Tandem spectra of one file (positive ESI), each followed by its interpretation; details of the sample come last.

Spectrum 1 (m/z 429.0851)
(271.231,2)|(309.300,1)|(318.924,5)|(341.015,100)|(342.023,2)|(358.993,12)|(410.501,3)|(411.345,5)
Reads as siloxane background ion. A better scan would help confirm this. tR 1623 s.

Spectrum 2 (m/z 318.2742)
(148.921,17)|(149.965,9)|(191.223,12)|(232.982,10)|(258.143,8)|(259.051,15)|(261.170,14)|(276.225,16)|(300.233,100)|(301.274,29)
Tentative composition C19H37NNaO+. This ion alone may not settle the call. tR 1630 s.

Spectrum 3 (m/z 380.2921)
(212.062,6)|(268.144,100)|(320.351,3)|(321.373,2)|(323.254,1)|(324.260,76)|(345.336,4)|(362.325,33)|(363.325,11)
Composition C26H38NO+; not identified further. A better scan would help confirm this. Much of the strong signal is not assigned to this ion. tR 1633 s.

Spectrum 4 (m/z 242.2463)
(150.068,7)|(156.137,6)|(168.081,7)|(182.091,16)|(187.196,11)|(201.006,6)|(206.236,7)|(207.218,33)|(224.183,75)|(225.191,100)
Tentative composition C15H32NO+. A better scan would help confirm this. Much of the strong signal is not assigned to this ion. tR 1641 s.

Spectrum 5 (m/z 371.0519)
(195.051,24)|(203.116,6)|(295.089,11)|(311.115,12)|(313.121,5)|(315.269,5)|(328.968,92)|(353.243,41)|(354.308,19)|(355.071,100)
Reads as metal adduct ion. A better scan would help confirm this. tR 1642 s.

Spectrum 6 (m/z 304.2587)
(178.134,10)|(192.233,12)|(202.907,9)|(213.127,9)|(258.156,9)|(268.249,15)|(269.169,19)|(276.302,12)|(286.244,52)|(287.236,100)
Composition C18H35NNaO+; not identified further. This ion alone may not settle the call. tR 1646 s.

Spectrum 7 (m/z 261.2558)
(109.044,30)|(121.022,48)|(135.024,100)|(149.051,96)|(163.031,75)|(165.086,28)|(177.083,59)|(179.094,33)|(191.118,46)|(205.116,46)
Composition C19H33+; not identified further. A better scan would help confirm this. Much of the strong signal is not assigned to this ion. tR 1649 s.

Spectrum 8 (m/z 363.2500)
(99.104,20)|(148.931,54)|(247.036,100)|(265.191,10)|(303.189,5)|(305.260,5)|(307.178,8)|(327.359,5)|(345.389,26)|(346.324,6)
Tentative composition C22H35O4+. Much of the strong signal is not assigned to this ion. tR 1652 s.

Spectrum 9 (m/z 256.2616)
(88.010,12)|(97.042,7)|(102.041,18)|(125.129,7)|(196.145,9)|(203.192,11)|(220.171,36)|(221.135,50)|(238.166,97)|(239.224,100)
Tentative composition C16H34NO+. Much of the strong signal is not assigned to this ion. tR 1654 s.

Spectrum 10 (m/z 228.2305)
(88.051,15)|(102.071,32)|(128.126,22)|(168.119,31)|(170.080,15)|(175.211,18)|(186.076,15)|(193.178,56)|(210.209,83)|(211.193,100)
Tentative composition C14H30NO+. Much of the strong signal is not assigned to this ion. tR 1655 s.

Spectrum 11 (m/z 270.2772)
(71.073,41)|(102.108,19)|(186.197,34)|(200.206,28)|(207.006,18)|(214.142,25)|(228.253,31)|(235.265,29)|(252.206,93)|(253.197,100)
Tentative composition C17H36NO+. tR 1663 s.

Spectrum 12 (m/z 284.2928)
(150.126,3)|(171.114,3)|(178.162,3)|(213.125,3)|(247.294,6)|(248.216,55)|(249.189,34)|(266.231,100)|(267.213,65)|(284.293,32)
Tentative composition C18H38NO+. Much of the strong signal is not assigned to this ion. tR 1664 s.

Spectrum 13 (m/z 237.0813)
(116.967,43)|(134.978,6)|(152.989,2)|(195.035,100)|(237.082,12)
Likely calcium adduct ion: CaC8H21O3S+. tR 1664 s.

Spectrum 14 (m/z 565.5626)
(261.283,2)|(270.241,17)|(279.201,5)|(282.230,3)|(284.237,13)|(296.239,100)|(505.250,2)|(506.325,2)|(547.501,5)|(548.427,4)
Composition C36H73N2O2+; not identified further. A better scan would help confirm this. tR 1672 s.

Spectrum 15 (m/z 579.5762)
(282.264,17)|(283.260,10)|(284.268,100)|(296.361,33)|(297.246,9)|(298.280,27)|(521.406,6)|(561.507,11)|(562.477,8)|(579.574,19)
Tentative composition C37H75N2O2+. A better scan would help confirm this. Much of the strong signal is not assigned to this ion. tR 1675 s.

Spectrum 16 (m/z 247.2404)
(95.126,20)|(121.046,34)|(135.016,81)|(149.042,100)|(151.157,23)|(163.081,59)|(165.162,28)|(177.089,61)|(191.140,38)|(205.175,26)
Composition C18H31+; not identified further. A better scan would help confirm this. Much of the strong signal is not assigned to this ion. tR 1676 s.

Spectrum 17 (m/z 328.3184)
(95.085,8) = C7H11+|(97.101,4) = C7H13+|(109.101,6) = C8H13+|(111.116,3) = C8H15+|(123.116,3) = C9H15+|(267.267,5) = C18H35O+ loss of C2H7NO|(298.310,5) = C19H40NO+ loss of CH2O|(310.309,25) = C20H40NO+ loss of H2O|(311.293,73) = C20H39O2+ loss of NH3|(328.320,100) = C20H42NO2+ precursor
[M+H]+ of C20H41NO2; probably NAE 18:0, CCCCCCCCCCCCCCCCCC(=O)NCCO or a near isomer. tR 1677 s.
Candidates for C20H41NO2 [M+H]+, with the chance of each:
  70% NAE 18:0, CCCCCCCCCCCCCCCCCC(=O)NCCO
  30% none of these

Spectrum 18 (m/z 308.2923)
(95.085,39) = C7H11+|(97.101,23) = C7H13+|(109.101,35) = C8H13+ loss of C12H25NO|(121.101,18) = C9H13+ loss of C11H25NO|(123.116,22) = C9H15+ loss of C11H23NO|(133.101,17) = C10H13+ loss of C10H25NO|(135.116,19) = C10H15+ loss of C10H23NO|(273.257,76) = C20H33+ loss of H2O + NH3|(291.267,89) = C20H35O+ loss of NH3|(308.293,100) = C20H38NO+ precursor
Likely the lipid FA 20:2 amide (C20H37NO, [M+H]+). tR 1682 s.

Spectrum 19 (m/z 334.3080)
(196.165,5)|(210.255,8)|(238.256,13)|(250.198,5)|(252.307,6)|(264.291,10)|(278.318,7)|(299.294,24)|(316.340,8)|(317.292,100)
Tentative composition C22H40NO+. A better scan would help confirm this. Much of the strong signal is not assigned to this ion. tR 1685 s.

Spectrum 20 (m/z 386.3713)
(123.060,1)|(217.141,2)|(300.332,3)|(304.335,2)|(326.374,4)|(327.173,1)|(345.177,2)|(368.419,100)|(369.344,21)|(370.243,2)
Composition C22H48N3O2+; not identified further. A better scan would help confirm this. tR 1688 s.

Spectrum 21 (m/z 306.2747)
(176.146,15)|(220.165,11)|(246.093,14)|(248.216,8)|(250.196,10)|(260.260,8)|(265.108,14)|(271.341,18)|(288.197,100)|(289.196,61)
Tentative composition C18H37NNaO+. This ion alone may not settle the call. Much of the strong signal is not assigned to this ion. tR 1692 s.

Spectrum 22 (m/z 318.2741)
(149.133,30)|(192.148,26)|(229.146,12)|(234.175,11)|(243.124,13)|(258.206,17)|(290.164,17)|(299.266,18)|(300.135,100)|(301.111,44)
Composition C19H37NNaO+; not identified further. This ion alone may not settle the call. tR 1696 s.

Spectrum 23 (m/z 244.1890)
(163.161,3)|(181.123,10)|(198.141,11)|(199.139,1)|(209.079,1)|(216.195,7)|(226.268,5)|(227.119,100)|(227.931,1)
Composition C13H26NO3+; not identified further. A better scan would help confirm this. Much of the strong signal is not assigned to this ion. tR 1698 s.

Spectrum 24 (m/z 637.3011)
(147.116,13) = C11H15+|(239.046,11) = C11H12O4P+|(337.022,52) = C11H15O8P2+|(353.187,5) = C19H30O4P+|(393.085,60) = C15H23O8P2+|(449.147,23) = C19H31O8P2+ loss of C14H20|(469.115,19) = C21H27O8P2+ loss of C12H24|(525.177,71) = C25H35O8P2+ loss of C8H16|(581.240,100) = C29H43O8P2+ loss of C4H8|(637.302,53) = C33H51O8P2+ precursor
Tentative composition C33H51O8P2+. tR 1700 s.
Candidates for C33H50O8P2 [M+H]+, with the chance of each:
  28% CC(C)(C)c1ccc(OP2(=O)OCC3(CO2)COP(=O)(Oc2ccc(C(C)(C)C)cc2C(C)(C)C)OC3)c(C(C)(C)C)c1
  72% none of these

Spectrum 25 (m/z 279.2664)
(95.085,4) = C7H11+ loss of C12H24O|(97.100,6) = C7H13+ loss of C12H22O|(109.101,5) = C8H13+ loss of C11H22O|(111.116,5) = C8H15+ loss of C11H20O|(121.101,2) = C9H13+ loss of C10H22O|(123.116,3) = C9H15+ loss of C10H20O|(135.116,4) = C10H15+ loss of C9H20O|(149.132,3) = C11H17+ loss of C8H18O|(261.257,16) = C19H33+ loss of H2O|(279.267,100) = C19H35O+ precursor
A weak lead: FA 19:1, C19H36O2, [M+H-H2O]+. tR 1701 s.

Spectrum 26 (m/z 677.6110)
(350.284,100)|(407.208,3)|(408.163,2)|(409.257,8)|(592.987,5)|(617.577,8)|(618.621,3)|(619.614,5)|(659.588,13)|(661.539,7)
Tentative composition C40H82N2NaO4+. This ion alone may not settle the call. tR 1709 s.

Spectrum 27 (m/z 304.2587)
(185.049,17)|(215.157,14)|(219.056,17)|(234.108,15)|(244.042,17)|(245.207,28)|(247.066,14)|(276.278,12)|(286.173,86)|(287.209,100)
Composition C18H35NNaO+; not identified further. This ion alone may not settle the call. Much of the strong signal is not assigned to this ion. tR 1714 s.

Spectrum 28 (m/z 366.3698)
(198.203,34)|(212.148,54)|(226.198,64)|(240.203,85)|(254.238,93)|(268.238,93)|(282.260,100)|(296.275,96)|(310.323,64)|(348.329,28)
Tentative composition C24H48NO+. A better scan would help confirm this. Much of the strong signal is not assigned to this ion. tR 1716 s.

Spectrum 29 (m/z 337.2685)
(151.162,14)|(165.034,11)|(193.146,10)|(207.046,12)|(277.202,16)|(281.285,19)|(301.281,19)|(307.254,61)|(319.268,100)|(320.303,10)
Tentative composition C19H38NaO3+. This ion alone may not settle the call. Much of the strong signal is not assigned to this ion. tR 1719 s.

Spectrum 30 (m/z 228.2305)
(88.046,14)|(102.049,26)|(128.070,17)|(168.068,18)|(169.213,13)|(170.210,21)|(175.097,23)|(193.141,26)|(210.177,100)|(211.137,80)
Tentative composition C14H30NO+. Much of the strong signal is not assigned to this ion. tR 1724 s.

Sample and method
Species: Homo sapiens
Instrument: LTQ Orbitrap Velos
Method: lipidomics, positive mode
Material: Calu-3 2B4 cells
Treatment: MERS-CoV expressing RFP infection
Time: 18 hours
Data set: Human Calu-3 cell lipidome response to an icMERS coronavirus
